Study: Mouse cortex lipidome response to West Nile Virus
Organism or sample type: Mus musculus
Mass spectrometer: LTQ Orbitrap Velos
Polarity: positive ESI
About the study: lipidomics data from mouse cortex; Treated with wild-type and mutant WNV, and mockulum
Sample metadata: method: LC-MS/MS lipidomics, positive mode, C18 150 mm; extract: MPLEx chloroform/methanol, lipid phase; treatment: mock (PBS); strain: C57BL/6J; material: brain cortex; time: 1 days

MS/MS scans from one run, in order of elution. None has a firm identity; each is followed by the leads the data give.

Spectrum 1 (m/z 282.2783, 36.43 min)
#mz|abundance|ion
95.0855|113|C7H11+
97.0648|40|C6H9O+
97.1011|161|C7H13+
100.0756|70|C5H10NO+
107.0855|36|C8H11+
109.1011|84|C8H13+
111.0804|61|C7H11O+
111.1168|110|C8H15+
114.0913|118|C6H12NO+
121.1011|86|C9H13+
123.1167|55|C9H15+
125.0960|54|C8H13O+
128.1068|98|C7H14NO+
135.1167|134|C10H15+
137.1323|38|C10H17+
139.1115|54|C9H15O+
142.1224|67|C8H16NO+
149.1324|111|C11H17+
153.1272|37|C10H17O+
156.1381|55|C9H18NO+
163.1479|80|
170.1538|44|C10H20NO+
177.1635|56|
184.1693|39|C11H22NO+ (loss of C7H14)
191.1792|44|
247.2417|371|C18H31+ (loss of H2O + NH3)
265.2523|325|C18H33O+ (loss of NH3)
282.2788|1000|precursor
ID: Tentatively the lipid FA 18:1 amide (C18H35NO, [M+H]+).

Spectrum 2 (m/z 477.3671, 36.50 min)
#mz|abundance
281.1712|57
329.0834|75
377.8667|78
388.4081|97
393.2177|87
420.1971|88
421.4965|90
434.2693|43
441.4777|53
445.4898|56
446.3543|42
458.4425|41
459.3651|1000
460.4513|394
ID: Ion formula probably C28H49N2O4+. A better scan would help confirm this.

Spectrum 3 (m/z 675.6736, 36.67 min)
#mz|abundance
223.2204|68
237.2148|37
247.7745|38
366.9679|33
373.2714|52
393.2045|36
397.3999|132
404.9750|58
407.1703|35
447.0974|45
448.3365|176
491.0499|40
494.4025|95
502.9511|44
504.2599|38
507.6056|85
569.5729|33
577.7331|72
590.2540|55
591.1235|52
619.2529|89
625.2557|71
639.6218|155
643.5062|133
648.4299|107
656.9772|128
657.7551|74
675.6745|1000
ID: Ion formula probably C44H87N2O2+. Another ion of the same compound would help confirm this.

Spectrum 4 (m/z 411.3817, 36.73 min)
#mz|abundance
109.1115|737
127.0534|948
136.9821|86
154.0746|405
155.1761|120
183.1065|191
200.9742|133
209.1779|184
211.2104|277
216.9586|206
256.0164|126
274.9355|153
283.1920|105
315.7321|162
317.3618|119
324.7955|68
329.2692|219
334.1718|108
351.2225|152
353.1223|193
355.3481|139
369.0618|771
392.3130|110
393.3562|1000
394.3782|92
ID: Ion formula probably C26H51O3+. A better scan would help confirm this. Much of the strong signal is not assigned to this ion.

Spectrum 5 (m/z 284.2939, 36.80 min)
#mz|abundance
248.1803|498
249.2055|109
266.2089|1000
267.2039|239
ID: Ion formula probably C18H38NO+. Much of the strong signal is not assigned to this ion.

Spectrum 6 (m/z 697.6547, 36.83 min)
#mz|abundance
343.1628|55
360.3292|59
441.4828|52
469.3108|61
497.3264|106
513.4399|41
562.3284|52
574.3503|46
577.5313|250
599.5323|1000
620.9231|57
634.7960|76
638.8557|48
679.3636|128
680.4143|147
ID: Ion formula probably C44H86N2NaO2+. Another ion of the same compound would help confirm this. Much of the strong signal is not assigned to this ion.

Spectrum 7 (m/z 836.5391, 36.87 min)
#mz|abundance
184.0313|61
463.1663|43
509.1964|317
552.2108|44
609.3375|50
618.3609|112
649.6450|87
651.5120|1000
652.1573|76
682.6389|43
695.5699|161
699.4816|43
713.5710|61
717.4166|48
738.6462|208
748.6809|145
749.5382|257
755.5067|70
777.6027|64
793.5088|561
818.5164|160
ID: Ion formula C46H79NO10P+; adduct and structure open. A better scan would help confirm this.

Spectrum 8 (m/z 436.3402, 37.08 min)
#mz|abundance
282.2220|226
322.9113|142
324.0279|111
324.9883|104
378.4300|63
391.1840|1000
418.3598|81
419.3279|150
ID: Ion formula probably C26H46NO4+. Much of the strong signal is not assigned to this ion.

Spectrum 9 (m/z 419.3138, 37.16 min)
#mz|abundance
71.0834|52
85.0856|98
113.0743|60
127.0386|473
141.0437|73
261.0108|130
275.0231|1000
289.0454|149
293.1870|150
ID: Ion formula probably C26H43O4+. Another ion of the same compound would help confirm this. Much of the strong signal is not assigned to this ion.

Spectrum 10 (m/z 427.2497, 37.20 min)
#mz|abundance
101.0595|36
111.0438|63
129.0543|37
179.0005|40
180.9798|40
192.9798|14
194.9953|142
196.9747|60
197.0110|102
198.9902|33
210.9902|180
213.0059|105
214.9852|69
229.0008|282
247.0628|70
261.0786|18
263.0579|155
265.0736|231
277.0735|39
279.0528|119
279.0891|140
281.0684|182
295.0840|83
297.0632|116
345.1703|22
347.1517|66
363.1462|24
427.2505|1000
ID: Low-mass fragments fit 111.0438 C6H7O2+, 101.0595 C5H9O2+. Formula: undetermined. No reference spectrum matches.

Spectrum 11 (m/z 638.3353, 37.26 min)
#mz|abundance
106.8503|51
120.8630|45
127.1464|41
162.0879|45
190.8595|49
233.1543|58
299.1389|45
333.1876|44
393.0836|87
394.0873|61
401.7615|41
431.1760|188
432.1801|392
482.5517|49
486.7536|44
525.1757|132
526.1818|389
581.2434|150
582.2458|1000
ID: Ion formula probably C33H54NO7P2+. Another ion of the same compound would help confirm this. Much of the strong signal is not assigned to this ion.

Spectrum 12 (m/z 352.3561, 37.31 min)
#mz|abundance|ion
95.0854|120|C7H11+
97.1011|181|C7H13+
100.0755|64|C5H10NO+
109.1010|111|C8H13+
111.1167|130|C8H15+
114.0911|133|C6H12NO+
121.1010|80|C9H13+
123.1166|81|C9H15+
128.1067|125|C7H14NO+
135.1166|112|C10H15+
139.1113|64|C9H15O+
142.1223|97|C8H16NO+
149.1321|126|C11H17+
153.1272|67|C10H17O+
156.1379|91|C9H18NO+
163.1478|101|C12H19+
170.1537|94|C10H20NO+
177.1634|77|C13H21+
184.1690|92|C11H22NO+
198.1848|92|C12H24NO+
212.2003|69|C13H26NO+
226.2158|67|C14H28NO+
240.2315|72|C15H30NO+
254.2472|69|C16H32NO+ (loss of C7H14)
268.2628|73|C17H34NO+ (loss of C6H12)
317.3194|360|C23H41+ (loss of H2O + NH3)
335.3300|284|C23H43O+ (loss of NH3)
352.3567|1000|precursor
ID: Tentatively the lipid FA 23:1 amide (C23H45NO, [M+H]+).

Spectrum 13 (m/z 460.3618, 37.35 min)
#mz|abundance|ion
95.0854|96|C7H11+
97.1009|56|C7H13+
109.1010|72|C8H13+
123.1164|49|C9H15+
159.0648|1000|C7H11O4+
267.2667|48|C18H35O+
383.3145|361|C23H43O4+ (loss of C2H7NO2)
441.3024|118|
442.3049|109|
ID: Ion formula probably C25H50NO6+.

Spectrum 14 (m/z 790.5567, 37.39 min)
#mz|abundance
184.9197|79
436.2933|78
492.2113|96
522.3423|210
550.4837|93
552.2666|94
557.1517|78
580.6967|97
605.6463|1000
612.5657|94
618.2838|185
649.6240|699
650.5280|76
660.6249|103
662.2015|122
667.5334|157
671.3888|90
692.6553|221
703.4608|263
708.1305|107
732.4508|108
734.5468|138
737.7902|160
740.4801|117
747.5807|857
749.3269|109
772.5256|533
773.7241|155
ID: Ion formula probably C42H81NO10P+. A better scan would help confirm this.

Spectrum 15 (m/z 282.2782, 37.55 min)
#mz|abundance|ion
95.0854|108|C7H11+
97.0647|48|C6H9O+
97.1011|153|C7H13+
100.0756|73|C5H10NO+
109.1010|92|C8H13+
111.0803|65|C7H11O+
111.1167|111|C8H15+
114.0912|122|C6H12NO+
121.1010|90|C9H13+
123.1166|55|C9H15+
125.0959|52|C8H13O+
125.1323|37|C9H17+
128.1068|99|C7H14NO+
135.1166|134|C10H15+
137.1323|35|C10H17+
139.1114|49|C9H15O+
142.1223|69|C8H16NO+
149.1322|120|C11H17+
153.1271|39|C10H17O+
156.1381|55|C9H18NO+
163.1477|76|
170.1537|44|C10H20NO+
177.1635|54|
184.1691|42|C11H22NO+ (loss of C7H14)
191.1790|46|
247.2415|385|C18H31+ (loss of H2O + NH3)
265.2521|326|C18H33O+ (loss of NH3)
282.2787|1000|precursor
ID: Tentatively the lipid FA 18:1 amide (C18H35NO, [M+H]+).

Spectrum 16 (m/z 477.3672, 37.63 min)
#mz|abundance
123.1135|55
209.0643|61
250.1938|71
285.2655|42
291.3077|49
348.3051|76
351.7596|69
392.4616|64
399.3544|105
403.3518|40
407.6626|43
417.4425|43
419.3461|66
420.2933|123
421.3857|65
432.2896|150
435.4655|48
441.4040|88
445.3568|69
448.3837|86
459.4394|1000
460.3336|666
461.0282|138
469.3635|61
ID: Ion formula probably C28H49N2O4+. A better scan would help confirm this.

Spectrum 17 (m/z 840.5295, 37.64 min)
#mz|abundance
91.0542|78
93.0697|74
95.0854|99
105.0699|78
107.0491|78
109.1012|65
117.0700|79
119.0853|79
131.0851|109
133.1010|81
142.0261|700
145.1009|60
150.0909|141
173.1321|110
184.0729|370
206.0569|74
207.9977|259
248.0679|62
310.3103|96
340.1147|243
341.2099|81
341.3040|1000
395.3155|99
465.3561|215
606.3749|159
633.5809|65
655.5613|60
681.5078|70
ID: Low-mass fragments fit 173.1321 C13H17+, 145.1009 C11H13+, 133.1010 C10H13+, 131.0851 C10H11+, 119.0853 C9H11+, 117.0700 C9H9+, 109.1012 C8H13+, 107.0491 C7H7O+, 105.0699 C8H9+, 95.0854 C7H11+, 93.0697 C7H9+, 91.0542 C7H7+. Formula: undetermined. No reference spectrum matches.

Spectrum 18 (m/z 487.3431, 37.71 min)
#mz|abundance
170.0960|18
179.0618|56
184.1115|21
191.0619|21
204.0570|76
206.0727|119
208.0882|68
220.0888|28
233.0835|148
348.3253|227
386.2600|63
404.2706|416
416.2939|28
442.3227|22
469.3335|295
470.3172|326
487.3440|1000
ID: Precursor loses NH3 to 470.3172, H2O to 469.3335. Candidate ion formulas, none certain: C30H48ClN2O+ (98% of fragment height). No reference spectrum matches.

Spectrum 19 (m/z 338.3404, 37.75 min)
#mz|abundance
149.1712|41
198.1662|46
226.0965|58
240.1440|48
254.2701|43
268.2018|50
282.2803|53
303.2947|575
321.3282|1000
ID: Ion formula C22H44NO+; adduct and structure open. A better scan would help confirm this. Much of the strong signal is not assigned to this ion.
